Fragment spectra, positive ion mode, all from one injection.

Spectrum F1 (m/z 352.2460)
strong (>30%): 81.0179 [CH5O4+] 194.1155 [C9H17NNaO2+ (loss of C9H18O2)] 165.1120 [C7H17O4+ (loss of C11H18NNa)]
medium (5-30%): 94.0262 [C3H5NNaO+] 150.0883 [C7H13NNaO+] 210.1100 [C9H17NNaO3+ (loss of C9H18O)] 108.0419 [C4H7NNaO+] 122.0577 [C5H9NNaO+] 195.1178 95.0342 [C2H7O4+] 136.0730 [C6H11NNaO+]
weak (<5%): 123.0644 193.1024 109.0512 166.1191 192.1007
Annotation: C18H35NNaO4+; most likely C18H35NO4 as [M+Na]+. No structure assigned. Observed at 1055 s.
Structure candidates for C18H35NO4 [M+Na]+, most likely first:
  CCCCCCCCC1OOC(CCCCCCCC(N)=O)O1 (in silico): 19%
  other: 81%

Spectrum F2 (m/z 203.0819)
strong (>30%): 185.0712 [C11H9N2O+ (loss of H2O)]
medium (5-30%): 203.0823 [C11H11N2O2+ (precursor)] 186.0728 77.0365 184.0618 103.0543 [C8H7+ (loss of C3H4N2O2)] 105.0429 60.9524 124.0528 69.0323 140.0508
weak (<5%): 156.0665 143.0582 62.0593 165.0683 102.0461 117.0590 142.0666 120.0815 128.0505
Annotation: [M+H]+ of C11H10N2O2, probably Vasicinone, O=c1c2ccccc2nc2n1CCC2O. This scan alone may not settle the call. Observed at 1050 s.
Structure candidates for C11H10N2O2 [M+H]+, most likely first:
  Vasicinone, O=c1c2ccccc2nc2n1CCC2O: 82%
  other: 18%

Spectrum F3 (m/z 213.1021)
strong (>30%): 213.1027 [C13H13N2O+ (precursor)] 198.0801 169.0769 [C11H9N2+ (loss of C2H4O)] 170.0840 [C11H10N2+•]
medium (5-30%): 199.0852 155.0587 129.0565 [C9H7N+•] 118.0652 [C8H8N+ (loss of C5H5NO)] 144.0830 90.0471 [C7H6+•] 140.0503 [C10H6N+ (loss of C3H7NO)] 117.0566 [C8H7N+•] 156.9533 144.0686 [C9H8N2+•] 168.0710
Annotation: C13H13N2O+; most likely C13H12N2O as [M+H]+. No structure assigned. This scan alone may not settle the call. Observed at 1049 s.
Structure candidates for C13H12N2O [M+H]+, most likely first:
  Harmine, COc1ccc2c(c1)[nH]c1c(C)nccc12: 31%
  6-Methoxyharman, COc1ccc2[nH]c3c(C)nccc3c2c1: 9%
  other: 60%

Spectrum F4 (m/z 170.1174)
strong (>30%): 93.0691 [C7H9+ (loss of C2H7NO2)] 107.0853 [C8H11+ (loss of CH5NO2)] 81.0684 55.0538 [C4H7+ (loss of C5H9NO2)] 77.0376
medium (5-30%): 91.0534 [C7H7+ (loss of C2H9NO2)] 79.0526 67.0551 [C5H7+ (loss of C4H9NO2)] 125.0968 [C8H13O+ (loss of CH3NO)] 110.0959 [C7H12N+ (loss of C2H4O2)] 57.0330 [C3H5O+ (loss of C6H11NO)] 97.1031 65.0382 [C5H5+ (loss of C4H11NO2)] 109.0636 126.0923 [C7H12NO+ (loss of C2H4O)] 55.0174 [C3H3O+ (loss of C6H13NO)] 117.0692 [C9H9+ (loss of 2 H2O + NH3)] 68.0495 [C4H6N+ (loss of C5H10O2)] 83.0869 56.9638 80.0566 85.0290 [C4H5O2+ (loss of C5H11N)] 70.0621 94.0747 84.0829 135.0782 112.0760 [C6H10NO+ (loss of C3H6O)] 153.0898
Annotation: Ion formula C9H16NO2+; adduct and structure open. This scan alone may not settle the call. Observed at 1055 s.

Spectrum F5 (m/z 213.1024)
strong (>30%): 213.1019 [C13H13N2O+ (precursor)]
medium (5-30%): 169.0767 [C11H9N2+ (loss of C2H4O)] 198.0788 [C12H10N2O+•] 170.0824 102.0459 [C8H6+•]
weak (<5%): 155.0592 70.0683 170.0973 [C12H12N+ (loss of HNCO)] 58.9600 144.0813 [C10H10N+ (loss of C3H3NO)] 127.0063 105.9933 170.0706 168.0699 169.8677 128.1408 171.0873
Annotation: C13H13N2O+; most likely C13H12N2O as [M+H]+. No structure assigned. This scan alone may not settle the call. Observed at 1044 s.
Structure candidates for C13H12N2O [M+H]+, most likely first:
  Harmine, COc1ccc2c(c1)[nH]c1c(C)nccc12: 31%
  6-Methoxyharman, COc1ccc2[nH]c3c(C)nccc3c2c1: 12%
  7-methoxy-1-methyl-2H-pyrido[3,4-b]indole, COc1ccc2c3cc[nH]c(C)c-3nc2c1: 5%
  other: 52%

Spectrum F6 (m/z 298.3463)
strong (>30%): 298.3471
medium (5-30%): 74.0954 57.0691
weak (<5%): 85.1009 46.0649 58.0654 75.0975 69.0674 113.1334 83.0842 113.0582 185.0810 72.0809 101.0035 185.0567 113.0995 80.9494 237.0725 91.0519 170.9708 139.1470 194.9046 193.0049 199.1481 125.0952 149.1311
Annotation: Ion formula C20H44N+; adduct and structure open. Observed at 1048 s.

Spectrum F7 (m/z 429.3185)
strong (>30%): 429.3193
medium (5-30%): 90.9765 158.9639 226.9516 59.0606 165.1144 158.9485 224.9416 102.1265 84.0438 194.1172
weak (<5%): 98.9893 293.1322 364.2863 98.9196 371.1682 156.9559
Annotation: By mass alone: 84.0438 C4H6NO+, 59.0606 C2H7N2+. Observed at 1057 s.

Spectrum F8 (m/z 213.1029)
strong (>30%): 213.1037 [C13H13N2O+ (precursor)] 169.0761 [C11H9N2+ (loss of C2H4O)] 170.0835 [C11H10N2+•]
medium (5-30%): 198.0777 80.9452 61.0075 131.0353 156.0527 182.0868 115.0566 199.0837 82.9441
weak (<5%): 178.0262 143.0573
Annotation: [M+H]+ of C13H12N2O, probably Harmine, COc1ccc2c(c1)[nH]c1c(C)nccc12. Likely class: Harmala alkaloids. This scan alone may not settle the call. Observed at 1049 s.
Structure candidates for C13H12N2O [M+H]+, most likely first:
  Harmine, COc1ccc2c(c1)[nH]c1c(C)nccc12: 82%
  other: 18%

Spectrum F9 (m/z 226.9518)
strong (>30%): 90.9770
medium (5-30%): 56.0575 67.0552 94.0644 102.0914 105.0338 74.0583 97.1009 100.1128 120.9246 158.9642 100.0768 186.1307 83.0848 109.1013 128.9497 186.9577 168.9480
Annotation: Unassigned. Observed at 1050 s.

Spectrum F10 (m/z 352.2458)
strong (>30%): 81.0182 [CH5O4+] 194.1149 [C9H17NNaO2+ (loss of C9H18O2)]
medium (5-30%): 94.0264 [C3H5NNaO+] 165.1125 [C7H17O4+ (loss of C11H18NNa)] 150.0890 [C7H13NNaO+] 210.1114 122.0575 [C5H9NNaO+] 108.0412 [C4H7NNaO+]
weak (<5%): 109.0492 95.0334 123.0646 136.0753 195.1193 75.0270 90.9765 67.0015 192.1014 193.1066 166.1182
Annotation: C18H35NNaO4+; most likely C18H35NO4 as [M+Na]+. No structure assigned. Observed at 1055 s.
Structure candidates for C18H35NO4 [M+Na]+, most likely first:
  CCCCCCCCC1OOC(CCCCCCCC(N)=O)O1 (in silico): 19%
  other: 81%

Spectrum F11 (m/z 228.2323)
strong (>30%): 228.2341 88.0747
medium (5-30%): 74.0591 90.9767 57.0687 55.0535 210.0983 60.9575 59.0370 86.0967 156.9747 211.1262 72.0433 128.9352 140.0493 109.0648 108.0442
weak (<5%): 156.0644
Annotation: By mass alone: 86.0967 C5H12N+, 55.0535 C4H7+. Observed at 1043 s.

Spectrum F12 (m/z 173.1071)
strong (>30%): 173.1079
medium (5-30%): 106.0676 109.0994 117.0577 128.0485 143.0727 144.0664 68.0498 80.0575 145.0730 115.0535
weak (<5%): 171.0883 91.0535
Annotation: Ion formula probably C11H13N2+. Observed at 1048 s.

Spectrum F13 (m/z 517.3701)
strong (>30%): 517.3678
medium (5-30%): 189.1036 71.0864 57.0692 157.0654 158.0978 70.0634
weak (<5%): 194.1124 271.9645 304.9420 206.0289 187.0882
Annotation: By mass alone: 71.0864 C5H11+, 57.0692 C4H9+. Observed at 1058 s.

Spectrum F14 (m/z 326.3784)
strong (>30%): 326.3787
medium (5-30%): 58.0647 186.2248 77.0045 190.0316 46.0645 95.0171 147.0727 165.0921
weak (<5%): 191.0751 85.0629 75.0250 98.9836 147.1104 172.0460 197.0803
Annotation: [M]+ of C22H48N; probably Didecyl-dimethylammonium, CCCCCCCCCC[N+](C)(C)CCCCCCCCCC or a near isomer. Observed at 1044 s.

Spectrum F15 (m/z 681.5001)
strong (>30%): 194.1157 [C9H17NNaO2+] 165.1131 [C7H17O4+] 81.0176 [CH5O4+]
medium (5-30%): 210.1095 [C9H17NNaO3+] 195.1195 352.2448 [C18H35NNaO4+] 150.0885 [C7H13NNaO+] 94.0255 [C3H5NNaO+] 108.0413 [C4H7NNaO+] 193.1068 [C8H17O5+] 306.2423 [C19H32NO2+] 164.1033
weak (<5%): 136.0738 82.0220 353.2496 122.0587 166.1175 192.0995 350.2290 196.1199 211.1140 183.1197 216.9234 199.0919
Annotation: Ion formula probably C36H70N2NaO8+. This ion alone may not settle the call. Observed at 1056 s.

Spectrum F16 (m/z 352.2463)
strong (>30%): 81.0191 [CH5O4+] 194.1149 [C9H17NNaO2+ (loss of C9H18O2)]
medium (5-30%): 113.0786 61.0101 94.0266 [C3H5NNaO+] 90.9755 195.1194 97.0458 181.0874 124.0864 71.0847 [C5H11+] 156.9567 165.1135 279.1574 [C14H24NaO4+ (loss of C4H11N)] 210.1050 81.0711 82.9426 101.0462 194.0999 241.2351 97.1026 333.1693 80.9478 199.1917 221.1126 99.0695 122.0591 150.0886 [C7H13NNaO+]
Annotation: Ion formula probably C18H35NNaO4+. Observed at 1053 s.
Structure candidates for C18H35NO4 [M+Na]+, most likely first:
  CCCCCCCCC1OOC(CCCCCCCC(N)=O)O1 (in silico): 14%
  other: 86%

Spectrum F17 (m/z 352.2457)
strong (>30%): 81.0178 [CH5O4+] 194.1161 [C9H17NNaO2+ (loss of C9H18O2)]
medium (5-30%): 165.1129 [C7H17O4+ (loss of C11H18NNa)] 150.0904 94.0264 [C3H5NNaO+] 192.0994 [C9H15NNaO2+ (loss of C9H20O2)] 122.0573 [C5H9NNaO+]
weak (<5%): 195.1172 164.1071 [C10H14NO+ (loss of C8H21NaO3)] 166.1169 95.0336 [C2H7O4+] 82.0170 136.0742 295.2870 108.0419 210.1080 156.9571 147.1242 80.9496 137.0804 131.0890 107.0544 61.0098 214.9108 81.0399 140.1527
Annotation: C18H35NNaO4+; most likely C18H35NO4 as [M+Na]+. No structure assigned. Observed at 1054 s.
Structure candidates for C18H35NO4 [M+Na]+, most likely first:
  CCCCCCCCC1OOC(CCCCCCCC(N)=O)O1 (in silico): 19%
  other: 81%

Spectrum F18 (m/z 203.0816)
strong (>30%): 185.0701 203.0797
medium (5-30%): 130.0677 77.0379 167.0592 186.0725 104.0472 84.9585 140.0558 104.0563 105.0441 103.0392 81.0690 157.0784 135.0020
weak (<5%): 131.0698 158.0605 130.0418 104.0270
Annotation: Mass differences fit H2O to 185.0701. By mass alone: 105.0441 C6H5N2+. Observed at 1049 s.

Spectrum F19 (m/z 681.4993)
strong (>30%): 165.1127 [C7H17O4+] 194.1146 [C9H17NNaO2+] 81.0178 [CH5O4+]
medium (5-30%): 352.2460 [C18H35NNaO4+] 210.1100 [C9H17NNaO3+] 193.1071 [C8H17O5+] 306.2388 164.1052 [C8H15NNaO+] 166.1149 150.0895 [C7H13NNaO+]
weak (<5%): 94.0267 95.0332 353.2463 350.2291 195.1229 278.2421 70.0632
Annotation: Ion formula probably C36H70N2NaO8+. This ion alone may not settle the call. Observed at 1056 s.

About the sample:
Source: Pseudomonas aeruginosa
MS platform: timsTOF Pro
This injection: strain: isolate F2166; extract: methanol; time: grown to OD600 about 2; method: reversed-phase C18 LC-MS, ESI positive, timsTOF Pro; material: bacterial cell pellet; medium: LB medium
Data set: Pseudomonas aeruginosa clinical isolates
Keywords: Pseudomonas aeruginosa
